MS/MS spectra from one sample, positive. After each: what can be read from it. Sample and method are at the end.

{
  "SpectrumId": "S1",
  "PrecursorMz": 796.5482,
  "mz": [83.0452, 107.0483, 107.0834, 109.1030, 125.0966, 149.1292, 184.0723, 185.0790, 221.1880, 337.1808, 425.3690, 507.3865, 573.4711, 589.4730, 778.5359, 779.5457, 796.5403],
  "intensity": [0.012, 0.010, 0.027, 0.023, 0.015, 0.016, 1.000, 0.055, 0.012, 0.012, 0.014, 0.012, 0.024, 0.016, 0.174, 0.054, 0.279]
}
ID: Likely the lipid PC 36:5;O (C44H78NO9P, [M+H]+). tR 12.3 min.
Assigned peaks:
- 796.5403 C44H79NO9P+ precursor
- 778.5359 C44H77NO8P+ (loss of H2O)
- 185.0790 C9H13O4+
- 184.0723 C5H15NO4P+

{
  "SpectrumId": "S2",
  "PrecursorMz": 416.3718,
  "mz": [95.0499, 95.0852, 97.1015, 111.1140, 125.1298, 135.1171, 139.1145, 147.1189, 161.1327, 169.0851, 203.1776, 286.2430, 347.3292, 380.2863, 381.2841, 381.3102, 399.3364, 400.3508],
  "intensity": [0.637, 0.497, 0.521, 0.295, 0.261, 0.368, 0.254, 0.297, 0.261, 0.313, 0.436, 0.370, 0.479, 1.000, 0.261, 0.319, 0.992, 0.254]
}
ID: Low-mass fragments fit 95.0852 C7H11+. No formula scored well. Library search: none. tR 12.4 min.

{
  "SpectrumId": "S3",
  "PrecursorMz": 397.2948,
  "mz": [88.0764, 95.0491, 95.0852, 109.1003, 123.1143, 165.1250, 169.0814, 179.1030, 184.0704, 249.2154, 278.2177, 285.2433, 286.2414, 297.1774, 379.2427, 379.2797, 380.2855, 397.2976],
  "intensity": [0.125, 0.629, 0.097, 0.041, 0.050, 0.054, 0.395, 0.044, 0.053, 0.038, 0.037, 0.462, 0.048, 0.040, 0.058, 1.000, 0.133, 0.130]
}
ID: Low-mass fragments fit 95.0852 C7H11+, 95.0491 C6H7O+. No formula scored well. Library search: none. tR 12.4 min.

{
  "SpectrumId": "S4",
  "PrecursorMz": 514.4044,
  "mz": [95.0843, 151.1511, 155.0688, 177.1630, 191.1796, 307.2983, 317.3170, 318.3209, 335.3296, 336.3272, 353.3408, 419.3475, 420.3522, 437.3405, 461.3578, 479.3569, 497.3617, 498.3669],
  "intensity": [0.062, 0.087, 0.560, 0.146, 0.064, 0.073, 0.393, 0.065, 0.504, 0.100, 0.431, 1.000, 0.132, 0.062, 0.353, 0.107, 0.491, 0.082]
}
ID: Low-mass fragments fit 95.0843 C7H11+. No formula scored well. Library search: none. tR 12.3 min.

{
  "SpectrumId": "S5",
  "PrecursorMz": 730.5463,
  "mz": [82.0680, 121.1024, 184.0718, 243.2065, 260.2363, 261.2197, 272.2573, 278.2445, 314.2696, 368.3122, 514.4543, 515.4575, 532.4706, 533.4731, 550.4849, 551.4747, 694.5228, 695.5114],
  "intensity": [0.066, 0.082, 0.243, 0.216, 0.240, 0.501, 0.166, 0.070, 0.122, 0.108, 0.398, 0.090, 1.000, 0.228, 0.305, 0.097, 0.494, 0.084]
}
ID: Tentative composition C40H76NO10+. Likely class: Sphingolipids. tR 12.0 min.
Assigned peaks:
- 694.5228 C40H72NO8+ (loss of 2 H2O)
- 532.4706 C34H62NO3+ (loss of C6H14O7)
- 368.3122 C22H42NO3+
- 272.2573 C16H34NO2+
- 261.2197 C18H29O+
- 260.2363 C18H30N+
- 184.0718 C9H12O4+•

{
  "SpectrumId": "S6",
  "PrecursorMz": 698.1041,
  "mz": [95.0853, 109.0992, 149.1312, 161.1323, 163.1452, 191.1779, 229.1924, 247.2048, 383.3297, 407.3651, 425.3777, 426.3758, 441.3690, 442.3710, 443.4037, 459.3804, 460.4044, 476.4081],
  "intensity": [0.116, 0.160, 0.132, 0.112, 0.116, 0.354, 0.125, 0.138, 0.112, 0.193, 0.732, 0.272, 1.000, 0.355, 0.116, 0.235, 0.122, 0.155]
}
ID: Low-mass fragments fit 149.1312 C11H17+, 95.0853 C7H11+. No formula scored well. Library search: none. tR 12.3 min.

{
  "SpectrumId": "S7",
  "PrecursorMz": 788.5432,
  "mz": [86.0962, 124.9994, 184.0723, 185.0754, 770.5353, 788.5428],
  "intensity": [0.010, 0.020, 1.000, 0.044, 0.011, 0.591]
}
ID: Likely the lipid PS 36:2 (C42H78NO10P, [M+H]+). tR 11.9 min.
Assigned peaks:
- 788.5428 C42H79NO10P+ precursor
- 184.0723 C5H15NO4P+

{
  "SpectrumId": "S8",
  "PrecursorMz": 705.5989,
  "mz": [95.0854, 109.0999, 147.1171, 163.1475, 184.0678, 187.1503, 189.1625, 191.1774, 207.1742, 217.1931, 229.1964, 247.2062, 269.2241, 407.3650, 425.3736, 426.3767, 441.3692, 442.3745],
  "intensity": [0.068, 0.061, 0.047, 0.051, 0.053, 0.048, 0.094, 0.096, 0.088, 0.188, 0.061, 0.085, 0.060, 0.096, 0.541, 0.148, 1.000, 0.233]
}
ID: Low-mass fragments fit 163.1475 C12H19+, 109.0999 C8H13+, 95.0854 C7H11+. No formula scored well. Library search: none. tR 12.0 min.

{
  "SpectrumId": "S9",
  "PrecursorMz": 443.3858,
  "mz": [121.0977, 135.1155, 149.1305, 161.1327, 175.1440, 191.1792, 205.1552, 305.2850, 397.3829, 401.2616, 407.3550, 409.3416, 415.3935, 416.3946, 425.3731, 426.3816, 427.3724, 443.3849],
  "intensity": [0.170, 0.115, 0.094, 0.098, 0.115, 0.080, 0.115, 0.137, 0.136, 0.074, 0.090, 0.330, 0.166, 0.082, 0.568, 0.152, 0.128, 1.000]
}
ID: Tentative composition C30H51O2+. Another ion of the same compound would help confirm this. tR 12.1 min.

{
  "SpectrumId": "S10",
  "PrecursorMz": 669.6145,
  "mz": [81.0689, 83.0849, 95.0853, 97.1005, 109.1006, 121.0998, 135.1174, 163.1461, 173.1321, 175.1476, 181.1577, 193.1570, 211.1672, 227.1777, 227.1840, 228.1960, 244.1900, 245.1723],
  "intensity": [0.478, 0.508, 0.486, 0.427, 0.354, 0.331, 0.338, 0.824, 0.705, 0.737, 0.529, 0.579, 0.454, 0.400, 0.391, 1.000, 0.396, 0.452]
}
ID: Low-mass fragments fit 173.1321 C13H17+, 109.1006 C8H13+, 97.1005 C7H13+, 95.0853 C7H11+, 83.0849 C6H11+, 81.0689 C6H9+. No formula scored well. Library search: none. tR 12.0 min.

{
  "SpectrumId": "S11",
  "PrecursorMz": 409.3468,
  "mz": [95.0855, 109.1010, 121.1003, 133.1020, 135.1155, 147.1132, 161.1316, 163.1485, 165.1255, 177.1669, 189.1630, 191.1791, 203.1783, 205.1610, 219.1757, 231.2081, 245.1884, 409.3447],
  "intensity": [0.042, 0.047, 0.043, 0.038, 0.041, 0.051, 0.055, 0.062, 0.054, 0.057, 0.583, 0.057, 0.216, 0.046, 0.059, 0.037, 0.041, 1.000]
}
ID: Tentative composition C29H45O+. May be an in-source fragment. tR 12.3 min.
Assigned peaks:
- 409.3447 C29H45O+ precursor
- 245.1884 C17H25O+ (loss of C12H20)
- 203.1783 C15H23+
- 191.1791 C14H23+
- 189.1630 C14H21+
- 165.1255 C11H17O+
- 135.1155 C10H15+
- 109.1010 C8H13+
- 95.0855 C7H11+

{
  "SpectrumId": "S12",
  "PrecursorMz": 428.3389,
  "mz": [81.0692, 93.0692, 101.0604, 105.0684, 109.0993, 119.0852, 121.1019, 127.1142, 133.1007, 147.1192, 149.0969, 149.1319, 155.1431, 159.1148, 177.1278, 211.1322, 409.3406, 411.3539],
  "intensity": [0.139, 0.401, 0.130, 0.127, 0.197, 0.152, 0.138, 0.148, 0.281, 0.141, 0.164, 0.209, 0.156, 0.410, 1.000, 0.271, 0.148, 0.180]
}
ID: Low-mass fragments fit 149.1319 C11H17+, 133.1007 C10H13+, 119.0852 C9H11+, 93.0692 C7H9+, 81.0692 C6H9+. No formula scored well. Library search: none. tR 12.1 min.

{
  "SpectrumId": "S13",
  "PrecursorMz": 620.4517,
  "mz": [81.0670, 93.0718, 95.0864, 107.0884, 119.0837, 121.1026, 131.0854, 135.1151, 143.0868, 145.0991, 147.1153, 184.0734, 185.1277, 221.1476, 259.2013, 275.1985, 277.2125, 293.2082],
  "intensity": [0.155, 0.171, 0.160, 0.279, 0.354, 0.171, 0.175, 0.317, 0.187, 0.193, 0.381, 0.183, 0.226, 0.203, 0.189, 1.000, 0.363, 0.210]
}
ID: Tentative composition C36H62NO7+. tR 12.3 min.

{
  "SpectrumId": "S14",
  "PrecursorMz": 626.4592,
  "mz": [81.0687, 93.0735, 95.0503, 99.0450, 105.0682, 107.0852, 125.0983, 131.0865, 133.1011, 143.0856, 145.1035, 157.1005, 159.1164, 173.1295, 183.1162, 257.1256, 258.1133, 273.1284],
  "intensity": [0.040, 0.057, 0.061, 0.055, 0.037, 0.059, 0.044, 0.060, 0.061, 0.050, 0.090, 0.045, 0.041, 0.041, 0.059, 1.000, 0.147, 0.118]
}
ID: Low-mass fragments fit 133.1011 C10H13+, 107.0852 C8H11+. No formula scored well. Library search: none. tR 12.0 min.

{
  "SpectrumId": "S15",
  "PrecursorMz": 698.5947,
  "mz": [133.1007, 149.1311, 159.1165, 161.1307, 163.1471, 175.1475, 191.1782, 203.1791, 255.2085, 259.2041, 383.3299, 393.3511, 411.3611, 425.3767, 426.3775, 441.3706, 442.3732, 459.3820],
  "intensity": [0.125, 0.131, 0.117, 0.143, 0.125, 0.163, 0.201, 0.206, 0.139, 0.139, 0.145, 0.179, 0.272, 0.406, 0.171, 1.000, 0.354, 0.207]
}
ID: Low-mass fragments fit 163.1471 C12H19+, 149.1311 C11H17+, 133.1007 C10H13+. No formula scored well. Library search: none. tR 12.3 min.

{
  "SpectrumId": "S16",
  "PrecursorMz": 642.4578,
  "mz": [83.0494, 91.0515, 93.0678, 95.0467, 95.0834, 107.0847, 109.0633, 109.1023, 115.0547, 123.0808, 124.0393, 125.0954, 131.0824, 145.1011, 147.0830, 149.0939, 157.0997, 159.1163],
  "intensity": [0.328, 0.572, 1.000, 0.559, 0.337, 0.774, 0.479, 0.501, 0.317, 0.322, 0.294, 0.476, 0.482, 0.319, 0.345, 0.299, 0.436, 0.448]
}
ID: Tentative composition C35H64NO9+. tR 11.9 min.

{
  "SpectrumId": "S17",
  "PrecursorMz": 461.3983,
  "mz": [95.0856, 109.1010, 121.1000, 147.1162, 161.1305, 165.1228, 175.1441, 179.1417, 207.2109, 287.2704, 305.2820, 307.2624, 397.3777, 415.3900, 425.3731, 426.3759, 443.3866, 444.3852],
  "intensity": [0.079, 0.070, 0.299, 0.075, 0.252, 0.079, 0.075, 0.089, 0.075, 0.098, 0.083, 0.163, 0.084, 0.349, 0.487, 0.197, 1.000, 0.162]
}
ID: Likely formula C30H52O3 ([M+H]+, ion C30H53O3+). tR 12.1 min.
Assigned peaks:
- 443.3866 C30H51O2+ (loss of H2O)
- 415.3900 C29H51O+ (loss of CH2O2)
- 307.2624 C20H35O2+ (loss of C10H18O)
- 305.2820 C21H37O+ (loss of C9H16O2)
- 287.2704 C21H35+ (loss of C9H18O3)
- 179.1417 C12H19O+
- 147.1162 C11H15+
- 109.1010 C8H13+
- 95.0856 C7H11+

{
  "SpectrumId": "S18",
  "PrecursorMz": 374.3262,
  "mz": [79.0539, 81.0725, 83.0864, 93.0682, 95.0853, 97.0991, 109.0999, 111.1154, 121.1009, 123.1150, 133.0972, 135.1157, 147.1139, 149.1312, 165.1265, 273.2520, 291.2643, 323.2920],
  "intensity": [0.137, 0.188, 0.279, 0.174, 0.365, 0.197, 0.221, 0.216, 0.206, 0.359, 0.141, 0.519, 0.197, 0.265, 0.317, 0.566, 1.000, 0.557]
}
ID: Low-mass fragments fit 165.1265 C11H17O+, 149.1312 C11H17+, 135.1157 C10H15+, 109.0999 C8H13+, 95.0853 C7H11+, 79.0539 C6H7+. No formula scored well. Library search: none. tR 11.9 min.

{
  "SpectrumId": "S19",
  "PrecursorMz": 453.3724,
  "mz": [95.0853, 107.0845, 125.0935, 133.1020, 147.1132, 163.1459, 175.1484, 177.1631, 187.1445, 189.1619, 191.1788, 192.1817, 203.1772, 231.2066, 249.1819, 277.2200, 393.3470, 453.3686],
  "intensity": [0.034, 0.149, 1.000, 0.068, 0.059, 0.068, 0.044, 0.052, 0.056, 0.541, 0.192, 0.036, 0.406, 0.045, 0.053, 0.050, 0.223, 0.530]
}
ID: The ion is C31H49O2+. Likely class: Prenol lipids. tR 12.1 min.
Assigned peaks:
- 453.3686 C31H49O2+ precursor
- 203.1772 C15H23+
- 191.1788 C14H23+
- 189.1619 C14H21+
- 177.1631 C13H21+
- 107.0845 C8H11+

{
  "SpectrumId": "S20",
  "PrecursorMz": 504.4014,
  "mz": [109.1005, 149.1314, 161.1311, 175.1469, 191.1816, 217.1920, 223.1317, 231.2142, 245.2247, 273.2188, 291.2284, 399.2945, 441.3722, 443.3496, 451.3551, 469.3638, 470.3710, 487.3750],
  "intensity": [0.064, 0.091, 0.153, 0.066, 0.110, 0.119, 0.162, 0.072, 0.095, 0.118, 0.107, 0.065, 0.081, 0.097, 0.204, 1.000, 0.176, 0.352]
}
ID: Likely formula C31H50O4 ([M+NH4]+, ion C31H54NO4+). tR 12.0 min.
Assigned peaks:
- 487.3750 C31H51O4+ (loss of NH3)
- 470.3710 C31H50O3+•
- 469.3638 C31H49O3+ (loss of H2O + NH3)
- 451.3551 C31H47O2+ (loss of 2 H2O + NH3)
- 443.3496 C29H47O3+ (loss of C2H7NO)
- 273.2188 C19H29O+
- 245.2247 C18H29+
- 223.1317 C13H19O3+
- 175.1469 C13H19+
- 149.1314 C11H17+
- 109.1005 C8H13+

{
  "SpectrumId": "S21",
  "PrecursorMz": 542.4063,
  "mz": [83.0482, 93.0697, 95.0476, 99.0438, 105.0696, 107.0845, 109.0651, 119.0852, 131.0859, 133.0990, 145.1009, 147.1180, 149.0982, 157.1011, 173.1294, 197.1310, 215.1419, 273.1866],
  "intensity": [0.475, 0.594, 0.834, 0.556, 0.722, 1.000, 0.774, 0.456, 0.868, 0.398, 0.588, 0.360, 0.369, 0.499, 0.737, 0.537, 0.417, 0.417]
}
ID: Tentative composition C30H56NO7+. Another ion of the same compound would help confirm this. tR 12.2 min.
Assigned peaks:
- 215.1419 C15H19O+
- 197.1310 C15H17+
- 157.1011 C12H13+
- 145.1009 C11H13+
- 119.0852 C9H11+
- 109.0651 C7H9O+
- 107.0845 C8H11+
- 105.0696 C8H9+
- 99.0438 C5H7O2+
- 95.0476 C6H7O+
- 93.0697 C7H9+
- 83.0482 C5H7O+

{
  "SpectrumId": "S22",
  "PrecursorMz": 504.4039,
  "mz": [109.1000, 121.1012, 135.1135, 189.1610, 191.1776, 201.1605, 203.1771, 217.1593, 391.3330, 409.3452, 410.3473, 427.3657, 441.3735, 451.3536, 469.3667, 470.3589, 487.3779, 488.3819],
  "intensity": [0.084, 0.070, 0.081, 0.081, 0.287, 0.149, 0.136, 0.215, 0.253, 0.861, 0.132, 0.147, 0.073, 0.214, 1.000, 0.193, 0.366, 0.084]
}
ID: Likely formula C31H50O4 ([M+NH4]+, ion C31H54NO4+). tR 12.3 min.
Assigned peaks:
- 470.3589 C30H48NO3+ (loss of CH6O)
- 469.3667 C31H49O3+ (loss of H2O + NH3)
- 451.3536 C31H47O2+ (loss of 2 H2O + NH3)
- 409.3452 C29H45O+ (loss of C2H9NO3)
- 391.3330 C29H43+ (loss of C2H11NO4)
- 191.1776 C14H23+
- 109.1000 C8H13+
Chance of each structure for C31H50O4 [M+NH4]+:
- Methyl lycernuate A, COC(=O)C1(C)C(O)CCC2(C)C3CCC4C(=CCC5C(C)(C)C(O)CCC45C)CC3(C)CCC21: 18%
- Methyl echinocystate, COC(=O)C12CCC(C)(C)CC1C1=CCC3C4(C)CCC(O)C(C)(C)C4CCC3(C)C1(C)CC2O: 8%
- COC(=O)C12CCC3(C)C(=CCC4C5(C)CCC(O)C(C)(C)C5CCC43C)C1CC(C)(C)C(O)C2: 4%
- something else: 70%

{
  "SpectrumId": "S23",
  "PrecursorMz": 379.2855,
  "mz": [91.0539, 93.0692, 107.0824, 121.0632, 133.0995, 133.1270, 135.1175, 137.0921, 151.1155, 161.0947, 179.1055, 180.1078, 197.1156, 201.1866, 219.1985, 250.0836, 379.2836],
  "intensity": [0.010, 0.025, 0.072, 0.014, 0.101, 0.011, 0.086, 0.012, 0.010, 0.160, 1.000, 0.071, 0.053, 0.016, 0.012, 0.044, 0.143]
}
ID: Likely formula C23H38O4 ([M+H]+, ion C23H39O4+). tR 12.0 min.
Assigned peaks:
- 379.2836 C23H39O4+ precursor
- 197.1156 C11H17O3+ (loss of C12H22O)
- 179.1055 C11H15O2+
- 161.0947 C11H13O+
- 133.0995 C10H13+
Chance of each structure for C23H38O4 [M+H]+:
- CCCCCCCCCCCC(=O)OC1CC(C)(C)C2=CC(=O)OC2(C)C1 (in silico): 19%
- something else: 81%

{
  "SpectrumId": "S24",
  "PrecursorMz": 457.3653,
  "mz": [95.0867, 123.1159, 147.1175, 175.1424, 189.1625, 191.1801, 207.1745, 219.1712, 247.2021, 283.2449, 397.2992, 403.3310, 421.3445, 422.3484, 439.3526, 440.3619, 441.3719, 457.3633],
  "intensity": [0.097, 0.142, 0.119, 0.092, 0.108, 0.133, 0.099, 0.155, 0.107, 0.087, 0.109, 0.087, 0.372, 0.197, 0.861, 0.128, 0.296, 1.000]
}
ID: The ion is C30H49O3+. This scan alone may not settle the call. tR 12.1 min.
Assigned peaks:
- 457.3633 C30H49O3+ precursor
- 440.3619 C30H48O2+•
- 439.3526 C30H47O2+ (loss of H2O)
- 421.3445 C30H45O+ (loss of 2 H2O)
- 189.1625 C14H21+
- 123.1159 C9H15+

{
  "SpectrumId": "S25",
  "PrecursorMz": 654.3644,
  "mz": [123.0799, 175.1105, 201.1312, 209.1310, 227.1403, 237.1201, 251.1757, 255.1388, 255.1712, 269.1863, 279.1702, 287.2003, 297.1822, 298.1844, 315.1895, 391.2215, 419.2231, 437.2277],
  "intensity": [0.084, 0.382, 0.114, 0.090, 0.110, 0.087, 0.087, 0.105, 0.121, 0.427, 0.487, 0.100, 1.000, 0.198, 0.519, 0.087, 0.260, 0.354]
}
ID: Low-mass fragments fit 123.0799 C8H11O+. No formula scored well. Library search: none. tR 12.1 min.

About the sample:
Organism: Euphorbia acanthothamnos
Mass spectrometer: maXis
Study design: Pooled ethyl acetate extracts of 43 Euphorbia species from a botanical garden greenhouse were profiled by LC-MS/MS to compare specialized metabolite diversity across species and subgeneric clades. The design is a species survey with one pooled extract per species.
Material: whole plant, pooled specimens
Extract: ethyl acetate then acetonitrile
Setting: botanical garden greenhouse
Method: LC-MS/MS reverse phase C18, ESI positive, qTOF maXis II
Data set: Metabolomic profiles of 43 Euphorbia species
Keywords: Euphorbia, LC-MS
